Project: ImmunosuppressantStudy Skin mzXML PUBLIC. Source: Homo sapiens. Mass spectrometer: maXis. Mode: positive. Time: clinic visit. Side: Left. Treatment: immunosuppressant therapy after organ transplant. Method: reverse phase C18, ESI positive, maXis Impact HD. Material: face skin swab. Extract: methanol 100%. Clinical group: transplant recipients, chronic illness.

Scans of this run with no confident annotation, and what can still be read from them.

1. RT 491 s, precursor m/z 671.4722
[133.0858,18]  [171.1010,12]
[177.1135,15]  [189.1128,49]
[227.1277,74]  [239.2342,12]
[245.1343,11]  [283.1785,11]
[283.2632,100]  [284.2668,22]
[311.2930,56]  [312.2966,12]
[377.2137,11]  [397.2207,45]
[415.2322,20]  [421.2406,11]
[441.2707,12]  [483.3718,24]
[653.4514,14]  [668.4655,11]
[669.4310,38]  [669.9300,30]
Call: Ion formula probably C37H67O10+.
Fragment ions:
- 171.1010 = C9H15O3+
- 189.1128 = C9H17O4+
- 227.1277 = C12H19O4+
- 397.2207 = C21H33O7+
- 415.2322 = C21H35O8+
- 441.2707 = C20H41O10+

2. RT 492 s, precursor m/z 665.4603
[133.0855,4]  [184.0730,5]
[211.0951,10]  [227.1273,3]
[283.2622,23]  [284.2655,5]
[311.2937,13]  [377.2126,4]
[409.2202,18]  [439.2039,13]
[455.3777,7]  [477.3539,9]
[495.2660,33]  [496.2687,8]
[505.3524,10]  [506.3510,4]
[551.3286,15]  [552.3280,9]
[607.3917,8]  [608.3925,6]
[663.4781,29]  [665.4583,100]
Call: Ion formula probably C36H66NaO9+.

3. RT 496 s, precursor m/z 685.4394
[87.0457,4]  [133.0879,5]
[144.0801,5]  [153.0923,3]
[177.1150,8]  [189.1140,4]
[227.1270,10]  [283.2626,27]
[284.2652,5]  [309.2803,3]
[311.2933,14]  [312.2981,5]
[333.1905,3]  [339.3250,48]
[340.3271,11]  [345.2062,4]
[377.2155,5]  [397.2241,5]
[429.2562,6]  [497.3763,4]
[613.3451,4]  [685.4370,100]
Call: Ion formula probably C42H63NaO4P+. This ion alone may not settle the call.
